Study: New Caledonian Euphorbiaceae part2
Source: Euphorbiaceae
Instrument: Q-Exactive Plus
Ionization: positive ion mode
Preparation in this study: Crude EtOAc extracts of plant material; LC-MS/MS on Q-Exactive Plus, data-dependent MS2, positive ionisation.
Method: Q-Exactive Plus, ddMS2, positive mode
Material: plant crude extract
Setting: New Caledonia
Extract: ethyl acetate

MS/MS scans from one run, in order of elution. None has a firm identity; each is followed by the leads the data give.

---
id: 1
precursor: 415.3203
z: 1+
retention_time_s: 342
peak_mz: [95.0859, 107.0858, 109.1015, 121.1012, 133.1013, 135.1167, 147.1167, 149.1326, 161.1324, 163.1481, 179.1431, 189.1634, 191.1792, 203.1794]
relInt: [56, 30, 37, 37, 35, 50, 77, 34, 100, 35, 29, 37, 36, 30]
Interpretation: Small ions: 163.1481 C12H19+, 161.1324 C12H17+, 149.1326 C11H17+, 147.1167 C11H15+, 135.1167 C10H15+, 133.1013 C10H13+, 109.1015 C8H13+, 107.0858 C8H11+, 95.0859 C7H11+. No formula scored well. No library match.

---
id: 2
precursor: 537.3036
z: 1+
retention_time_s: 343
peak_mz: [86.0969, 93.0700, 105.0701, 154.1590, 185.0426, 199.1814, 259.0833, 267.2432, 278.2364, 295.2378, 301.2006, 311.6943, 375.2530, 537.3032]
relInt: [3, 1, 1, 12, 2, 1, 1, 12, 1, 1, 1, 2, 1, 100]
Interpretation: Small ions: 154.1590 C10H20N+, 86.0969 C5H12N+. Possible markers: 86.0969 (leucine or isoleucine immonium). No formula scored well. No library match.

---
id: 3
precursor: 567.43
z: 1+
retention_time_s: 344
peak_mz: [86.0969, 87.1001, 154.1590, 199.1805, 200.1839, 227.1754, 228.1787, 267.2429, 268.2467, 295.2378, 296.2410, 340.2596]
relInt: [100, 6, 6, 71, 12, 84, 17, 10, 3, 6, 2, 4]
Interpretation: C30H56N5O5+; most likely C30H55N5O5 as [M+H]+. No structure assigned. The selected precursor is its M+1 isotope peak.

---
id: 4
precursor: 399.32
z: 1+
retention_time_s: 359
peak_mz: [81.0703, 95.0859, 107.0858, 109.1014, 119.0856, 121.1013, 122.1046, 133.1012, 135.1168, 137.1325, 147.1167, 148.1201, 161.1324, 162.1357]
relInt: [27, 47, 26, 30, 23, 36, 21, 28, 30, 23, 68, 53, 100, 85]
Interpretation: Small ions: 161.1324 C12H17+, 147.1167 C11H15+, 137.1325 C10H17+, 135.1168 C10H15+, 133.1012 C10H13+, 119.0856 C9H11+, 109.1014 C8H13+, 107.0858 C8H11+, 95.0859 C7H11+, 81.0703 C6H9+. No formula scored well. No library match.

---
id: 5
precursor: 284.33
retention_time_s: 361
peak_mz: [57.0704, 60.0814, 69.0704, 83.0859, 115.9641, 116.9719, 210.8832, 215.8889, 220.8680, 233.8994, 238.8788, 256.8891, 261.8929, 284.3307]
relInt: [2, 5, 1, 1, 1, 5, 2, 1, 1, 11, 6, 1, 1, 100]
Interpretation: Small ions: 83.0859 C6H11+, 69.0704 C5H9+. No formula scored well. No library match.

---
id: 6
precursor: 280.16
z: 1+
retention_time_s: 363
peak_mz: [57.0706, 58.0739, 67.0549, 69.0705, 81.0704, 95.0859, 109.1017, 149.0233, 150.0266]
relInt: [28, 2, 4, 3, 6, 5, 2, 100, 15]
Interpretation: Small ions: 81.0704 C6H9+. No formula scored well. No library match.

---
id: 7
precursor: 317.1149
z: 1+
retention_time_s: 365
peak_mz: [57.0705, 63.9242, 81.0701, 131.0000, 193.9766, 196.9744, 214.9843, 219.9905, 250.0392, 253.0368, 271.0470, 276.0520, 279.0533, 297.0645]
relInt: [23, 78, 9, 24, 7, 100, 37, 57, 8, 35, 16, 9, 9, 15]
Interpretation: Small ions: 81.0701 C6H9+. No formula scored well. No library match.

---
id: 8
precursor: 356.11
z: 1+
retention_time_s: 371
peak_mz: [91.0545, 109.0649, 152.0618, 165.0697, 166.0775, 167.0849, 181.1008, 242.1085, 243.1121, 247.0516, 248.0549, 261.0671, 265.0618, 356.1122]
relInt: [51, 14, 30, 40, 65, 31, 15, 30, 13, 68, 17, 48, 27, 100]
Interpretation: Small ions: 109.0649 C7H9O+, 91.0545 C7H7+. Possible markers: 91.0545 (benzyl or tropylium). No formula scored well. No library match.

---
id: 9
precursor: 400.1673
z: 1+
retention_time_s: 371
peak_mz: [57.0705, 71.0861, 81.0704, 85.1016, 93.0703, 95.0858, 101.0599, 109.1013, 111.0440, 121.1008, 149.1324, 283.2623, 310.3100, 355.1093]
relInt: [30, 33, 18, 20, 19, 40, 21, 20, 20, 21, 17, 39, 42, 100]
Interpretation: Small ions: 149.1324 C11H17+, 111.0440 C6H7O2+, 109.1013 C8H13+, 101.0599 C5H9O2+, 95.0858 C7H11+, 93.0703 C7H9+, 85.1016 C6H13+, 81.0704 C6H9+. No formula scored well. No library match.

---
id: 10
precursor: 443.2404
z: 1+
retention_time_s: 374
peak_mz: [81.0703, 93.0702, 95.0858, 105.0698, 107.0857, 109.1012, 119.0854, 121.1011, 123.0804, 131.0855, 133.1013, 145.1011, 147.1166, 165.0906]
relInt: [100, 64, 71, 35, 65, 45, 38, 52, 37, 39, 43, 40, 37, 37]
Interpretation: Small ions: 147.1166 C11H15+, 145.1011 C11H13+, 133.1013 C10H13+, 131.0855 C10H11+, 123.0804 C8H11O+, 119.0854 C9H11+, 109.1012 C8H13+, 107.0857 C8H11+, 105.0698 C8H9+, 95.0858 C7H11+, 93.0702 C7H9+, 81.0703 C6H9+. No formula scored well. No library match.

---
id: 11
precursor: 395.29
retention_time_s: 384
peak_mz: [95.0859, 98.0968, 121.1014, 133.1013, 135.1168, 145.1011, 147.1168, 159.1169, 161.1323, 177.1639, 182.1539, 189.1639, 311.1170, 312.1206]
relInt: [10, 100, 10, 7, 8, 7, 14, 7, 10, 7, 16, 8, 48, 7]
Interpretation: Small ions: 161.1323 C12H17+, 159.1169 C12H15+, 147.1168 C11H15+, 145.1011 C11H13+, 135.1168 C10H15+, 133.1013 C10H13+, 98.0968 C6H12N+, 95.0859 C7H11+. No formula scored well. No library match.

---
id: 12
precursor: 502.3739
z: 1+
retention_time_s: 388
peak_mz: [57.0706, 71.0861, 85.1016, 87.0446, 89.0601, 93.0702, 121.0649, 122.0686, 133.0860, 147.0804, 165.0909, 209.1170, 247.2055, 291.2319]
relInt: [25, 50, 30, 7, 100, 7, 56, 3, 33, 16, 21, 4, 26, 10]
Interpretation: Small ions: 147.0804 C10H11O+, 133.0860 C6H13O3+, 121.0649 C8H9O+, 93.0702 C7H9+, 89.0601 C4H9O2+, 87.0446 C4H7O2+, 85.1016 C6H13+. Possible markers: 133.0860 (polyethylene glycol unit), 89.0601 (polyethylene glycol unit). No formula scored well. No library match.

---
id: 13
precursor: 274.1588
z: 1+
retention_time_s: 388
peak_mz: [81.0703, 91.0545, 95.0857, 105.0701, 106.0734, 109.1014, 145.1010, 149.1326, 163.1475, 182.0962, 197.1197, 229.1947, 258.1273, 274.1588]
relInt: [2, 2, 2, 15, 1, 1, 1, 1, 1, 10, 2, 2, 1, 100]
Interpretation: Small ions: 149.1326 C11H17+, 109.1014 C8H13+, 105.0701 C8H9+, 95.0857 C7H11+, 91.0545 C7H7+, 81.0703 C6H9+. No formula scored well. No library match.

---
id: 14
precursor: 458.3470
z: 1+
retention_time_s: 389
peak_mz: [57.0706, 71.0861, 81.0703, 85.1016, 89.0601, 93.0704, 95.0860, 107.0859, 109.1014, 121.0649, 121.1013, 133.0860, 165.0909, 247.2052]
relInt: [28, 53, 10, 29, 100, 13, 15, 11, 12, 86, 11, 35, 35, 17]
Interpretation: Small ions: 133.0860 C6H13O3+, 121.0649 C8H9O+, 109.1014 C8H13+, 107.0859 C8H11+, 95.0860 C7H11+, 93.0704 C7H9+, 89.0601 C4H9O2+, 85.1016 C6H13+, 81.0703 C6H9+. Possible markers: 133.0860 (polyethylene glycol unit), 89.0601 (polyethylene glycol unit). No formula scored well. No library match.

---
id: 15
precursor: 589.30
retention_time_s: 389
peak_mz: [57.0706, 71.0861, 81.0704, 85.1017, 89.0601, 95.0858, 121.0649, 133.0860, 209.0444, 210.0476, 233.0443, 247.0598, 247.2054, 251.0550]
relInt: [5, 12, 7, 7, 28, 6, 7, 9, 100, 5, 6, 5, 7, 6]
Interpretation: Small ions: 133.0860 C6H13O3+, 121.0649 C8H9O+, 95.0858 C7H11+, 89.0601 C4H9O2+, 85.1017 C6H13+, 81.0704 C6H9+. Possible markers: 89.0601 (polyethylene glycol unit). No formula scored well. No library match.
